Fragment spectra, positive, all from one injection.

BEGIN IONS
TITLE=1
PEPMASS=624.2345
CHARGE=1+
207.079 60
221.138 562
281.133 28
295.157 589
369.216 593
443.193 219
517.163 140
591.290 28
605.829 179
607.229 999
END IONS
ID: Reads as siloxane background ion. This scan alone may not settle the call. Confidence 0.93. Retention time: 3729 s.

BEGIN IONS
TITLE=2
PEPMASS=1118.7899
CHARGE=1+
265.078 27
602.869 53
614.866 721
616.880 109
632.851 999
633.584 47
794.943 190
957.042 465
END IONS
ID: The ion is C60H112NO17+. This scan alone may not settle the call. Much of the strong signal is not assigned to this ion. Retention time: 3730 s.

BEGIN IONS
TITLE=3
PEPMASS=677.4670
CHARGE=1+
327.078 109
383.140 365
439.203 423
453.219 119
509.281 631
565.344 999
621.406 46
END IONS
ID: Best ion formula, uncertain: C43H66O4P+. Confidence 0.52. Retention time: 3730 s.
Assigned peaks: 327.078 C18H16O4P+; 383.140 C22H24O4P+; 439.203 C26H32O4P+; 453.219 C27H34O4P+; 509.281 C31H42O4P+; 565.344 C35H50O4P+; 621.406 C39H58O4P+ (C4H8 lost)

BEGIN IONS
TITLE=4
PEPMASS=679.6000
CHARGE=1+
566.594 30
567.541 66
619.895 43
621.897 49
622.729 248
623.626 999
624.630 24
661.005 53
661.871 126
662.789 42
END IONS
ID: Reads as inorganic or metal-containing ion. Confidence 0.80. Retention time: 3731 s.

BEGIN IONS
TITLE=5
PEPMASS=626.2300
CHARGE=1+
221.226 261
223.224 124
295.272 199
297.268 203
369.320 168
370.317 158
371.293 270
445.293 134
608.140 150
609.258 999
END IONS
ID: Reads as siloxane background ion. This scan alone may not settle the call. Confidence 0.93. Retention time: 3732 s.

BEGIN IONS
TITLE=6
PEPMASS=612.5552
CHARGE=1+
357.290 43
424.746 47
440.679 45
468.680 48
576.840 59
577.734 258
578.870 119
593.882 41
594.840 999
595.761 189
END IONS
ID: Best ion formula, uncertain: C37H74NO5+. This scan alone may not settle the call. Much of the strong signal is not assigned to this ion. Retention time: 3732 s.

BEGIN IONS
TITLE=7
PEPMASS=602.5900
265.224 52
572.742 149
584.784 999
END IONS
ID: Best ion formula, uncertain: C40H76NO2+. This scan alone may not settle the call. Much of the strong signal is not assigned to this ion. Retention time: 3733 s.

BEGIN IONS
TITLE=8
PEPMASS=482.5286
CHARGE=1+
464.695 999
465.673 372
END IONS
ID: The ion is C32H68NO+. This scan alone may not settle the call. Retention time: 3737 s.

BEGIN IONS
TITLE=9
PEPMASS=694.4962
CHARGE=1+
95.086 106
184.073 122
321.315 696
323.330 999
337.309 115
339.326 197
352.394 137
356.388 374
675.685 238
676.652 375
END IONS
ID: Small ions: 95.086 C7H11+. Retention time: 3742 s.

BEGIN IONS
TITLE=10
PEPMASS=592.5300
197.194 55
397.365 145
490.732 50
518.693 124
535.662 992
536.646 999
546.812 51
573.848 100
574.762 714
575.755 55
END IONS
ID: Reads as inorganic or metal-containing ion. This scan alone may not settle the call. Confidence 0.78. Retention time: 3744 s.

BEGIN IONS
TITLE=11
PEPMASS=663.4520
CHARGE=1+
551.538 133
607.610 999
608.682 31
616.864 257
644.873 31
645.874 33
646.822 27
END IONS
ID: The ion is C42H64O4P+. This scan alone may not settle the call. Much of the strong signal is not assigned to this ion. Retention time: 3744 s.

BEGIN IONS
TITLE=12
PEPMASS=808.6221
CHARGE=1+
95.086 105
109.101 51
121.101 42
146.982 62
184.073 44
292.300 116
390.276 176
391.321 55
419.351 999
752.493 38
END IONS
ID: Best ion formula, uncertain: C47H87NO7P+. Likely class: Glycerophospholipids. Confidence 0.83. Retention time: 3745 s.
Assigned peaks: 95.086 C7H11+; 109.101 C8H13+; 121.101 C9H13+; 184.073 C5H15NO4P+; 292.300 C20H38N+; 391.321 C25H43O3+; 419.351 C27H47O3+

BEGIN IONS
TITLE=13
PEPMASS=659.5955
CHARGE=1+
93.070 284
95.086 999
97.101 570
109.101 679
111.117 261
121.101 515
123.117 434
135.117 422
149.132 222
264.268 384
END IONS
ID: Likely formula C43H80O5 ([M+H-H2O]+, ion C43H79O4+). Confidence 0.90. Retention time: 3745 s.
Assigned peaks: 93.070 C7H9+; 95.086 C7H11+; 97.101 C7H13+; 109.101 C8H13+; 111.117 C8H15+; 121.101 C9H13+; 123.117 C9H15+; 135.117 C10H15+; 149.132 C11H17+

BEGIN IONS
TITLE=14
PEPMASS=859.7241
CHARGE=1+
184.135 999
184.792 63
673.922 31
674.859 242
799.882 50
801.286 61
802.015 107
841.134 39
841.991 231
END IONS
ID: Best ion formula, uncertain: C49H100N2O7P+. This scan alone may not settle the call. Retention time: 3747 s.

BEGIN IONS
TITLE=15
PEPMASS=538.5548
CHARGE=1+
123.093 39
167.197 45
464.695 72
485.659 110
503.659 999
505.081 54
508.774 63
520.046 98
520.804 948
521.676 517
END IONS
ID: The ion is C35H72NO2+. This scan alone may not settle the call. Retention time: 3751 s.

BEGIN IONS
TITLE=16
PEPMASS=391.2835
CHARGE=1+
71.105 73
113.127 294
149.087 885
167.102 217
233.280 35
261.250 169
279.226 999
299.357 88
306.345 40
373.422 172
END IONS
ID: The ion is C24H39O4+. This scan alone may not settle the call. Much of the strong signal is not assigned to this ion. Retention time: 3753 s.

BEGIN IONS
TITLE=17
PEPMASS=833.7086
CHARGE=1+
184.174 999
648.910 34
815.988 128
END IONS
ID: Best ion formula, uncertain: C47H98N2O7P+. This scan alone may not settle the call. Much of the strong signal is not assigned to this ion. Retention time: 3755 s.

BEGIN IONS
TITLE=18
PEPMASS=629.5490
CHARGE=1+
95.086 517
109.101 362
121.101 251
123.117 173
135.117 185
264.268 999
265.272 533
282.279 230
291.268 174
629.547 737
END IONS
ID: Reads as inorganic or metal-containing ion. This scan alone may not settle the call. Confidence 0.77. Retention time: 3756 s.

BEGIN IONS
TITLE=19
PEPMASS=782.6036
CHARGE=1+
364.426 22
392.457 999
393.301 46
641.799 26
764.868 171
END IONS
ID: Best ion formula, uncertain: C45H85NO7P+. Much of the strong signal is not assigned to this ion. Retention time: 3762 s.

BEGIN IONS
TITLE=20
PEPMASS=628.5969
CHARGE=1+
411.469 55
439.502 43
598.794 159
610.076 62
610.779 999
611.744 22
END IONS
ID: The ion is C42H78NO2+. This scan alone may not settle the call. Much of the strong signal is not assigned to this ion. Retention time: 3762 s.

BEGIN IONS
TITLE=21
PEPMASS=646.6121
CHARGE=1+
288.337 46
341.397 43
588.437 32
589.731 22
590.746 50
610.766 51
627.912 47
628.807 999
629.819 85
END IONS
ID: The ion is C42H80NO3+. This scan alone may not settle the call. Retention time: 3762 s.

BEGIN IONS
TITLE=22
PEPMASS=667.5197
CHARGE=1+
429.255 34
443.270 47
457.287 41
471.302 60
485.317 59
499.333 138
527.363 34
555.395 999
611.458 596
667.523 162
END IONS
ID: Best ion formula, uncertain: C43H72O3P+. Confidence 0.51. Retention time: 3763 s.
Assigned peaks: 443.270 C27H40O3P+; 457.287 C28H42O3P+; 471.302 C29H44O3P+; 485.317 C30H46O3P+; 499.333 C31H48O3P+; 555.395 C35H56O3P+; 611.458 C39H64O3P+ (C4H8 lost); 667.523 precursor

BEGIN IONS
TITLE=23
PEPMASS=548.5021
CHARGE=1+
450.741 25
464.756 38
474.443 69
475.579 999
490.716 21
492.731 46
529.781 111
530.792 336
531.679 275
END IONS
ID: Best ion formula, uncertain: C35H66NO3+. This scan alone may not settle the call. Much of the strong signal is not assigned to this ion. Retention time: 3766 s.

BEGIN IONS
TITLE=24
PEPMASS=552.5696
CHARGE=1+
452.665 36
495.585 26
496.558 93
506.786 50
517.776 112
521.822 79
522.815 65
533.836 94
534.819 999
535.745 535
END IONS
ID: The ion is C36H74NO2+. This scan alone may not settle the call. Retention time: 3769 s.

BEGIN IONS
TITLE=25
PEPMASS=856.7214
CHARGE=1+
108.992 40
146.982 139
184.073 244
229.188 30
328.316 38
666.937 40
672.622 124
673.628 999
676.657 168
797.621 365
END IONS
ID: Best ion formula, uncertain: C49H99N3O6P+. Another ion of the same compound would help confirm this. Confidence 0.53. Retention time: 3771 s.
Assigned peaks: 184.073 C5H15NO4P+; 676.657 C44H86NO3+

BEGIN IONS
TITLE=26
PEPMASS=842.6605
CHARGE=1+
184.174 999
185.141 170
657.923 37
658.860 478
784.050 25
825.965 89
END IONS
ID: Best ion formula, uncertain: C48H93NO8P+. This scan alone may not settle the call. Much of the strong signal is not assigned to this ion. Retention time: 3774 s.

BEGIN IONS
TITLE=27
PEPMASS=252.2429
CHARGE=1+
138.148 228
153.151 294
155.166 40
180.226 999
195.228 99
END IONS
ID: The ion is C15H30N3+. This scan alone may not settle the call. Much of the strong signal is not assigned to this ion. Retention time: 3775 s.

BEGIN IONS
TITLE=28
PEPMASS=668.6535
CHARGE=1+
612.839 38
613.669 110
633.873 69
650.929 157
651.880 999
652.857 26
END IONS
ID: The ion is C42H86NO4+. This scan alone may not settle the call. Much of the strong signal is not assigned to this ion. Retention time: 3781 s.

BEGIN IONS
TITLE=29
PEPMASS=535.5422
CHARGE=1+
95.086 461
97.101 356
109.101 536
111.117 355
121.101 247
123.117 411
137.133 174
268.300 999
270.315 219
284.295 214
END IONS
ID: Best ion formula, uncertain: C36H71O2+. Another ion of the same compound would help confirm this. Confidence 0.53. Retention time: 3783 s.
Assigned peaks: 95.086 C7H11+; 97.101 C7H13+; 109.101 C8H13+; 111.117 C8H15+; 121.101 C9H13+; 123.117 C9H15+; 137.133 C10H17+

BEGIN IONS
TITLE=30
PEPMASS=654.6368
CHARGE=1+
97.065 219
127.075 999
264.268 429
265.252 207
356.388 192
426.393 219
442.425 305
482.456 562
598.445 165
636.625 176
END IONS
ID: Tentatively the lipid Cer 41:0;O3 (C41H83NO4, [M+H]+). Confidence 0.58. Retention time: 3786 s.
Assigned peaks: 97.065 C6H9O+; 127.075 C7H11O2+; 264.268 C18H34N+; 265.252 C18H33O+; 356.388 C23H50NO+; 426.393 C26H52NO3+; 442.425 C27H56NO3+; 482.456 C30H60NO3+; 636.625 C41H82NO3+ (H2O lost)

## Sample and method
Organism: Homo sapiens
Mass spectrometer: LTQ Orbitrap Velos
Preparation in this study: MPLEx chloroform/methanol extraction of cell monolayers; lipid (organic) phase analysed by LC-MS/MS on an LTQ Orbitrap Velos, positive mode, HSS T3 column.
Material: primary human airway epithelial cells
Method: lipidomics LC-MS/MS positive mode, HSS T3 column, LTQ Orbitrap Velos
Treatment: mock infection
Time: 24 h
Project: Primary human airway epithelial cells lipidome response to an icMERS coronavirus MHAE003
